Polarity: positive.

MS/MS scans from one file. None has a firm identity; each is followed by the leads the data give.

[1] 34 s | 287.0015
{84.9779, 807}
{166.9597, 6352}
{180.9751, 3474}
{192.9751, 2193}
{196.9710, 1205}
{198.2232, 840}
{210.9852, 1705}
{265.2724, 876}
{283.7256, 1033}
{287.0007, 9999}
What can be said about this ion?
Reads as inorganic or metal-containing ion.

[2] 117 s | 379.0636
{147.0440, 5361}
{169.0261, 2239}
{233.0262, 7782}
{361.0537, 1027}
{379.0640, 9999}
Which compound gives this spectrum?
Composition C15H16NaO10+; not identified further.
Fragment ions: m/z 147.0440 C9H7O2+ | m/z 169.0261 C9H6NaO2+ | m/z 361.0537 C15H14NaO9+ (H2O lost) | m/z 379.0640 C15H16NaO10+ (precursor)

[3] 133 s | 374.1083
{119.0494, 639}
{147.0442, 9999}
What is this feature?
Likely Coumaroyl + C6H9O8, O=C(C=Cc1ccc(O)cc1)OC(C(=O)O)C(O)C(O)C(O)C(=O)O or a close isomer (C15H16O10, [M+NH4]+).
Fragment ions: m/z 119.0494 C8H7O+ | m/z 147.0442 C9H7O2+
Candidates for C15H16O10 [M+NH4]+, with the chance of each: 0.45 Coumaroyl + C6H9O8, O=C(C=Cc1ccc(O)cc1)OC(C(=O)O)C(O)C(O)C(O)C(=O)O | 0.03 O=C(C=Cc1ccc(OC(=O)C(O)CO)cc1)OOC(=O)C(O)CO | 0.52 none of these

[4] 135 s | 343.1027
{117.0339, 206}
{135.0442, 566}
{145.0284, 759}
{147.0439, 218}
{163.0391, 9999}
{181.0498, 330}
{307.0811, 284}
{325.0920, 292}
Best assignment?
[M+H]+ of C15H18O9; a weak lead is Caffeic acid hexoside, O=C(C=Cc1ccc(O)c(O)c1)OC1OC(CO)C(O)C(O)C1O or something close to it. Class: Cinnamic acids and derivatives.
Fragment ions: m/z 135.0442 C8H7O2+ | m/z 145.0284 C9H5O2+ | m/z 163.0391 C9H7O3+
Candidates for C15H18O9 [M+H]+, with the chance of each: 0.60 Caffeic acid hexoside, O=C(C=Cc1ccc(O)c(O)c1)OC1OC(CO)C(O)C(O)C1O | 0.04 Caffeic acid 3-glucoside, O=C(O)C=Cc1ccc(O)c(OC2OC(CO)C(O)C(O)C2O)c1 | 0.36 none of these

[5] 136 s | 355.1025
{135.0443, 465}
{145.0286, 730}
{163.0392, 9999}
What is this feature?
Likely Chlorogenic Acid, O=C(C=Cc1ccc(O)c(O)c1)OC1CC(O)(C(=O)O)CC(O)C1O (C16H18O9, [M+H]+). Class: Cinnamic acids and derivatives.
Fragment ions: m/z 135.0443 C8H7O2+ | m/z 145.0286 C9H5O2+ | m/z 163.0392 C9H7O3+ caffeoyl acylium
Candidates for C16H18O9 [M+H]+, with the chance of each: 0.87 Chlorogenic Acid, O=C(C=Cc1ccc(O)c(O)c1)OC1CC(O)(C(=O)O)CC(O)C1O | 0.04 Cryptochlorogenic acid, O=C(C=Cc1ccc(O)c(O)c1)OC1C(O)CC(O)(C(=O)O)CC1O | 0.09 none of these

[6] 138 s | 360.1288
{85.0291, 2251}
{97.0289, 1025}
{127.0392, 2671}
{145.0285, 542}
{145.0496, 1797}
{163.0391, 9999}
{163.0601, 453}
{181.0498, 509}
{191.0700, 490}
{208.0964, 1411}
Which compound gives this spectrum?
Ion C15H22NO9+, likely [M+NH4]+ of C15H18O9; structure open.
Fragment ions: m/z 85.0291 C4H5O2+ | m/z 97.0289 C5H5O2+ | m/z 127.0392 C6H7O3+ | m/z 145.0285 C9H5O2+ | m/z 145.0496 C6H9O4+ | m/z 163.0391 C9H7O3+ | m/z 163.0601 C6H11O5+ | m/z 181.0498 C9H9O4+ | m/z 191.0700 C11H11O3+ | m/z 208.0964 C11H14NO3+
Candidates for C15H18O9 [M+NH4]+, with the chance of each: 0.09 Glucocaffeic acid, O=C(O)C=Cc1ccc(OC2OC(CO)C(O)C(O)C2O)c(O)c1 | 0.08 Caffeic acid hexoside, O=C(C=Cc1ccc(O)c(O)c1)OC1OC(CO)C(O)C(O)C1O | 0.83 none of these

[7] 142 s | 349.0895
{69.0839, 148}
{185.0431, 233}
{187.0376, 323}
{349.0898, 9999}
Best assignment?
Ion C15H18NaO8+, likely [M+Na]+ of C15H18O8; structure open.
Fragment ions: m/z 185.0431 C6H10NaO5+ | m/z 187.0376 C9H8NaO3+ | m/z 349.0898 C15H18NaO8+ (precursor)
Candidates for C15H18O8 [M+Na]+, with the chance of each: 0.27 O=C(O)C=Cc1ccccc1OC1OC(CO)C(O)C(O)C1O | 0.73 none of these

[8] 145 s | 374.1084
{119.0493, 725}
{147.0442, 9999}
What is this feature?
Ion formula probably C15H20NO10+.
Fragment ions: m/z 119.0493 C8H7O+ | m/z 147.0442 C9H7O2+
Candidates for C15H16O10 [M+NH4]+, with the chance of each: 0.22 Coumaroyl + C6H9O8, O=C(C=Cc1ccc(O)cc1)OC(C(=O)O)C(O)C(O)C(O)C(=O)O | 0.78 none of these

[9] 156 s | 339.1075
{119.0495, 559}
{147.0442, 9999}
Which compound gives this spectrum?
Tentatively O=C(C=Cc1ccc(O)cc1)OC1CC(O)(C(=O)O)CC(O)C1O (C16H18O8, [M+H]+).
Fragment ions: m/z 119.0495 C8H7O+ | m/z 147.0442 C9H7O2+
Candidates for C16H18O8 [M+H]+, with the chance of each: 0.51 O=C(C=Cc1ccc(O)cc1)OC1CC(O)(C(=O)O)CC(O)C1O | 0.12 4-P-Coumaroylquinic acid, O=C(C=Cc1ccc(O)cc1)OC1C(O)CC(O)(C(=O)O)CC1O | 0.37 none of these

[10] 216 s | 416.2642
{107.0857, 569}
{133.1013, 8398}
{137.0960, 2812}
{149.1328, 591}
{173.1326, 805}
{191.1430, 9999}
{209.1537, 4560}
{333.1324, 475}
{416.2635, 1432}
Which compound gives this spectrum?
Ion C21H38NO7+, likely [M+NH4]+ of C21H34O7; structure open.
Fragment ions: m/z 107.0857 C8H11+ | m/z 133.1013 C10H13+ | m/z 137.0960 C9H13O+ | m/z 149.1328 C11H17+ | m/z 173.1326 C13H17+ | m/z 191.1430 C13H19O+ | m/z 209.1537 C13H21O2+ | m/z 416.2635 C21H38NO7+ (precursor)

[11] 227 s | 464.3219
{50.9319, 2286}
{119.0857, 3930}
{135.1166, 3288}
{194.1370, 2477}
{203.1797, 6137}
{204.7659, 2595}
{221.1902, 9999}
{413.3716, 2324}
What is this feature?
Ion C23H46NO8+, likely [M+NH4]+ of C23H42O8; structure open.
Fragment ions: m/z 119.0857 C9H11+ | m/z 135.1166 C10H15+ | m/z 203.1797 C15H23+ | m/z 221.1902 C15H25O+

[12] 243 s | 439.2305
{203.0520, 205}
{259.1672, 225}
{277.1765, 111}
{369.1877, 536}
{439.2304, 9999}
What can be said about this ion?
Ion C21H36NaO8+, likely [M+Na]+ of C21H36O8; structure open.

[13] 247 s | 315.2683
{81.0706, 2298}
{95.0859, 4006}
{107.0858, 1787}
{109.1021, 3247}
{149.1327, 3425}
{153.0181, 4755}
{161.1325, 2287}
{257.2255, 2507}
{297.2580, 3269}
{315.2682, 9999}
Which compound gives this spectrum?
Composition C22H35O+; not identified further.
Fragment ions: m/z 81.0706 C6H9+ | m/z 95.0859 C7H11+ | m/z 107.0858 C8H11+ | m/z 109.1021 C8H13+ | m/z 149.1327 C11H17+ | m/z 161.1325 C12H17+ | m/z 297.2580 C22H33+ (H2O lost) | m/z 315.2682 C22H35O+ (precursor)
Candidates, with the chance of each: 0.10 CC(=O)CC1CCC2C3CCC4CC(O)CCC4(C)C3CCC12C as [M+H-H2O]+ | 0.07 CC(C=O)C1CCC2C3=C(CCC21C)C1(C)CCCCC1CC3 as [M+H]+ | 0.07 CC(C=O)C1CCC2C3CCC4CC(O)CCC4(C)C3CCC12C as [M+H-H2O]+ | 0.04 CC1CC2C3CCC4CCCCC4(C)C3CCC2(C)C1C(=O)CO as [M+H-H2O]+ | 0.72 none of these

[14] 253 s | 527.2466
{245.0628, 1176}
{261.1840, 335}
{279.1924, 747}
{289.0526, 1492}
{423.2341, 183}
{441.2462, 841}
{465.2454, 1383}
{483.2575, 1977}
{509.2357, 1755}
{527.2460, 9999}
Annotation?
Ion C24H40NaO11+, likely [M+Na]+ of C24H40O11; structure open.
Fragment ions: m/z 261.1840 C15H26NaO2+ | m/z 441.2462 C21H38NaO8+ (C3H2O3 lost) | m/z 483.2575 C23H40NaO9+ (CO2 lost) | m/z 509.2357 C24H38NaO10+ (H2O lost) | m/z 527.2460 C24H40NaO11+ (precursor)

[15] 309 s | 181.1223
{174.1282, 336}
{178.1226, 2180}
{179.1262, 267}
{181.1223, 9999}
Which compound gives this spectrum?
Composition C11H17O2+; not identified further. This scan alone may not settle the call.

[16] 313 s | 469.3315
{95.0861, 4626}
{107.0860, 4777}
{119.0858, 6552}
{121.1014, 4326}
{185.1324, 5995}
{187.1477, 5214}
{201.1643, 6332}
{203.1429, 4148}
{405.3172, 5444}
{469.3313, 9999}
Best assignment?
Ion C30H45O4+, likely [M+H]+ of C30H44O4; structure open.
Fragment ions: m/z 95.0861 C7H11+ | m/z 107.0860 C8H11+ | m/z 119.0858 C9H11+ | m/z 121.1014 C9H13+ | m/z 185.1324 C14H17+ | m/z 187.1477 C14H19+ | m/z 201.1643 C15H21+ | m/z 203.1429 C14H19O+ | m/z 405.3172 C29H41O+ (CH2O2 + H2O lost) | m/z 469.3313 C30H45O4+ (precursor)

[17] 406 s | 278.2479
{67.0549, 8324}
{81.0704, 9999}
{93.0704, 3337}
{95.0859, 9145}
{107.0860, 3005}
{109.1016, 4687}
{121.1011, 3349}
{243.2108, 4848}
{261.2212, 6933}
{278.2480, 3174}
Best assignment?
Likely the lipid FA 18:3 amide (C18H31NO, [M+H]+).
Fragment ions: m/z 67.0549 C5H7+ | m/z 81.0704 C6H9+ | m/z 93.0704 C7H9+ | m/z 95.0859 C7H11+ | m/z 107.0860 C8H11+ | m/z 109.1016 C8H13+ | m/z 121.1011 C9H13+ | m/z 243.2108 C18H27+ (H2O + NH3 lost) | m/z 261.2212 C18H29O+ (NH3 lost) | m/z 278.2480 C18H32NO+ (precursor)

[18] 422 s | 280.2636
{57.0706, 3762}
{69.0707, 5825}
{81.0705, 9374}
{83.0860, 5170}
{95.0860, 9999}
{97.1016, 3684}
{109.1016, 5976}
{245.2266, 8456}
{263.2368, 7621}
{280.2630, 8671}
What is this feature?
Tentatively the lipid FA 18:2 amide (C18H33NO, [M+H]+).
Fragment ions: m/z 57.0706 C4H9+ | m/z 69.0707 C5H9+ | m/z 81.0705 C6H9+ | m/z 83.0860 C6H11+ | m/z 95.0860 C7H11+ | m/z 97.1016 C7H13+ | m/z 109.1016 C8H13+ | m/z 245.2266 C18H29+ (H2O + NH3 lost) | m/z 263.2368 C18H31O+ (NH3 lost) | m/z 280.2630 C18H34NO+ (precursor)

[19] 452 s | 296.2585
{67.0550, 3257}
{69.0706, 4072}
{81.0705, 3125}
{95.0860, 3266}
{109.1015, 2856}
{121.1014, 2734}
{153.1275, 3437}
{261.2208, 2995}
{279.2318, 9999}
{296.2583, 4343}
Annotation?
Tentatively the lipid FA 18:2;O amide (C18H33NO2, [M+H]+).
Fragment ions: m/z 67.0550 C5H7+ | m/z 69.0706 C5H9+ | m/z 81.0705 C6H9+ | m/z 95.0860 C7H11+ | m/z 109.1015 C8H13+ | m/z 121.1014 C9H13+ | m/z 153.1275 C10H17O+ | m/z 279.2318 C18H31O2+ (NH3 lost) | m/z 296.2583 C18H34NO2+ (precursor)

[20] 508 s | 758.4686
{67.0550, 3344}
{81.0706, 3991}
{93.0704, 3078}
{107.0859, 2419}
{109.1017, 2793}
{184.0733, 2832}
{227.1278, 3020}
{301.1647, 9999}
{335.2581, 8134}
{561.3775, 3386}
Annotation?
Ion C39H68NO13+, likely [M+NH4]+ of C39H64O13; structure open.
Fragment ions: m/z 67.0550 C5H7+ | m/z 81.0706 C6H9+ | m/z 93.0704 C7H9+ | m/z 107.0859 C8H11+ | m/z 109.1017 C8H13+ | m/z 184.0733 C9H12O4+• | m/z 227.1278 C12H19O4+ | m/z 301.1647 C15H25O6+ | m/z 335.2581 C21H35O3+

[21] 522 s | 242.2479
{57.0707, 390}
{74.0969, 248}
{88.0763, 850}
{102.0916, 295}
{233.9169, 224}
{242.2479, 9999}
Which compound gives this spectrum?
[M+H]+ of C15H31NO; a weak lead is 4-undecylmorpholine, CCCCCCCCCCCN1CCOCC1 or something close to it.
Fragment ions: m/z 57.0707 C4H9+ | m/z 74.0969 C4H12N+ | m/z 88.0763 C4H10NO+ | m/z 102.0916 C5H12NO+ | m/z 242.2479 C15H32NO+ (precursor)
Candidates for C15H31NO [M+H]+, with the chance of each: 0.52 4-undecylmorpholine, CCCCCCCCCCCN1CCOCC1 | 0.08 Pentadecanamide, CCCCCCCCCCCCCCC(N)=O | 0.40 none of these

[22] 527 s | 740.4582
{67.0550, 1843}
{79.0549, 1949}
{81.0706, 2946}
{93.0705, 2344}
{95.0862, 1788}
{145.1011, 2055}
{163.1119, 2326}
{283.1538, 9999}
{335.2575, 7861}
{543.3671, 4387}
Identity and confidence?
Ion formula probably C39H66NO12+.
Fragment ions: m/z 67.0550 C5H7+ | m/z 79.0549 C6H7+ | m/z 81.0706 C6H9+ | m/z 93.0705 C7H9+ | m/z 95.0862 C7H11+ | m/z 145.1011 C11H13+ | m/z 163.1119 C11H15O+ | m/z 283.1538 C15H23O5+

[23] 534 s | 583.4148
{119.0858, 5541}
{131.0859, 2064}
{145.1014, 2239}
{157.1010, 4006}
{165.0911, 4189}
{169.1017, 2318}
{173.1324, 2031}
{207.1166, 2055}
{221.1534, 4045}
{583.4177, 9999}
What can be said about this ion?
Ion formula probably C40H55O3+. Class: Prenol lipids.
Fragment ions: m/z 119.0858 C9H11+ | m/z 131.0859 C10H11+ | m/z 145.1014 C11H13+ | m/z 157.1010 C12H13+ | m/z 165.0911 C10H13O2+ | m/z 169.1017 C13H13+ | m/z 173.1324 C13H17+ | m/z 207.1166 C16H15+ | m/z 221.1534 C14H21O2+ | m/z 583.4177 C40H55O3+ (precursor)

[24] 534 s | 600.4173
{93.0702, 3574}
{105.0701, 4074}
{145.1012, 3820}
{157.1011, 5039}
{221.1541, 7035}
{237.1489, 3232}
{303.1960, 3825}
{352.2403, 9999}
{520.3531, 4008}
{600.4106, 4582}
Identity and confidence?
Small ions: 145.1012 C11H13+, 105.0701 C8H9+, 93.0702 C7H9+. No confident formula. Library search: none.

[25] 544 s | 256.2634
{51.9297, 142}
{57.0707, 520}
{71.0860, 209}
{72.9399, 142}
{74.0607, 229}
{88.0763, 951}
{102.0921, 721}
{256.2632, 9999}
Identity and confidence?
Likely Palmitamide, CCCCCCCCCCCCCCCC(N)=O or a close isomer (C16H33NO, [M+H]+). Class: Fatty Acyls.
Fragment ions: m/z 57.0707 C4H9+ | m/z 71.0860 C5H11+ | m/z 74.0607 C3H8NO+ | m/z 88.0763 C4H10NO+ | m/z 102.0921 C5H12NO+ | m/z 256.2632 C16H34NO+ (precursor)
Candidates for C16H33NO [M+H]+, with the chance of each: 0.84 Palmitamide, CCCCCCCCCCCCCCCC(N)=O | 0.16 none of these

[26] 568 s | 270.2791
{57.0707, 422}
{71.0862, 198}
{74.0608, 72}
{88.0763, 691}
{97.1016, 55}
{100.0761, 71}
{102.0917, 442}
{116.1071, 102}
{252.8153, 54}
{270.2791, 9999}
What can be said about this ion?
[M+H]+ of C17H35NO; a weak lead is Heptadecanamide, CCCCCCCCCCCCCCCCC(N)=O or something close to it. Class: Fatty Acyls.
Fragment ions: m/z 57.0707 C4H9+ | m/z 71.0862 C5H11+ | m/z 74.0608 C3H8NO+ | m/z 88.0763 C4H10NO+ | m/z 97.1016 C7H13+ | m/z 100.0761 C5H10NO+ | m/z 102.0917 C5H12NO+ | m/z 116.1071 C6H14NO+ | m/z 270.2791 C17H36NO+ (precursor)
Candidates for C17H35NO [M+H]+, with the chance of each: 0.58 Heptadecanamide, CCCCCCCCCCCCCCCCC(N)=O | 0.42 none of these

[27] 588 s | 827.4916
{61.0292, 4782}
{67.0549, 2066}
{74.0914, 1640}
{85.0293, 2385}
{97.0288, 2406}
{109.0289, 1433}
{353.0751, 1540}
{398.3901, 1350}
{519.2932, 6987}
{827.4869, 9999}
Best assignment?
Small ions: 109.0289 C6H5O2+, 97.0288 C5H5O2+. No confident formula. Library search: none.

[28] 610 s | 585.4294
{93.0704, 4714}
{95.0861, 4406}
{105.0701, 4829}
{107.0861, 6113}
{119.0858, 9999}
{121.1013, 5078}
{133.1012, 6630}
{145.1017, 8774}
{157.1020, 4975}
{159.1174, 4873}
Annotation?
[M+H]+ of C40H56O3; a weak lead is Antheraxanthin, CC(C=CC=C(C)C=CC1=C(C)CC(O)CC1(C)C)=CC=CC=C(C)C=CC=C(C)C=CC12OC1(C)CC(O)CC2(C)C or something close to it. This scan alone may not settle the call.
Fragment ions: m/z 93.0704 C7H9+ | m/z 95.0861 C7H11+ | m/z 105.0701 C8H9+ | m/z 107.0861 C8H11+ | m/z 119.0858 C9H11+ | m/z 121.1013 C9H13+ | m/z 133.1012 C10H13+ | m/z 145.1017 C11H13+ | m/z 157.1020 C12H13+ | m/z 159.1174 C12H15+
Candidates for C40H56O3 [M+H]+, with the chance of each: 0.42 Antheraxanthin, CC(C=CC=C(C)C=CC1=C(C)CC(O)CC1(C)C)=CC=CC=C(C)C=CC=C(C)C=CC12OC1(C)CC(O)CC2(C)C | 0.11 Flavoxanthin, CC(C=CC=C(C)C=CC1C(C)=CC(O)CC1(C)C)=CC=CC=C(C)C=CC=C(C)C1C=C2C(C)(C)CC(O)CC2(C)O1 | 0.06 CC(C=CC=C(C)C=CC1C(C)=CC(O)CC1(C)C)=CC=CC=C(C)C=CC=C(C)C=CC1(O)C(C)=CC(O)CC1(C)C | 0.41 none of these

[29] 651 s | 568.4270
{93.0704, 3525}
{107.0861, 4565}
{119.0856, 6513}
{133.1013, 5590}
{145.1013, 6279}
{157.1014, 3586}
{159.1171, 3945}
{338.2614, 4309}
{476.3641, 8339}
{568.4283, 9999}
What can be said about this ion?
Small ions: 159.1171 C12H15+, 157.1014 C12H13+, 145.1013 C11H13+, 133.1013 C10H13+, 119.0856 C9H11+, 107.0861 C8H11+, 93.0704 C7H9+. Formula candidates: C38H54N3O+ (score 0.09, explains 96%). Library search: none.

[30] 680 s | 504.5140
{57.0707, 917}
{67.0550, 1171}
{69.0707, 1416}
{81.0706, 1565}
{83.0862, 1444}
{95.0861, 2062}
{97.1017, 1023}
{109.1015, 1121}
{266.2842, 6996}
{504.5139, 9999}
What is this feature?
[M+H]+ of C34H65NO; a weak lead is N-[(9Z,12Z)-octadeca-9,12-dienyl]hexadecanamide, CCCCCC=CCC=CCCCCCCCCNC(=O)CCCCCCCCCCCCCCC or something close to it.
Fragment ions: m/z 57.0707 C4H9+ | m/z 67.0550 C5H7+ | m/z 69.0707 C5H9+ | m/z 81.0706 C6H9+ | m/z 83.0862 C6H11+ | m/z 95.0861 C7H11+ | m/z 97.1017 C7H13+ | m/z 109.1015 C8H13+ | m/z 266.2842 C18H36N+ | m/z 504.5139 C34H66NO+ (precursor)
Candidates, with the chance of each: 0.54 N-[(9Z,12Z)-octadeca-9,12-dienyl]hexadecanamide, CCCCCC=CCC=CCCCCCCCCNC(=O)CCCCCCCCCCCCCCC as [M+H]+ | 0.05 N-[(Z)-18-hydroxyoctadec-9-enyl]hexadecanamide, CCCCCCCCCCCCCCCC(=O)NCCCCCCCCC=CCCCCCCCCO as [M+H-H2O]+ | 0.04 N-[(E,2S,3R)-3-hydroxyoctadec-4-en-2-yl]hexadecanamide, CCCCCCCCCCCCCC=CC(O)C(C)NC(=O)CCCCCCCCCCCCCCC as [M+H-H2O]+ | 0.37 none of these
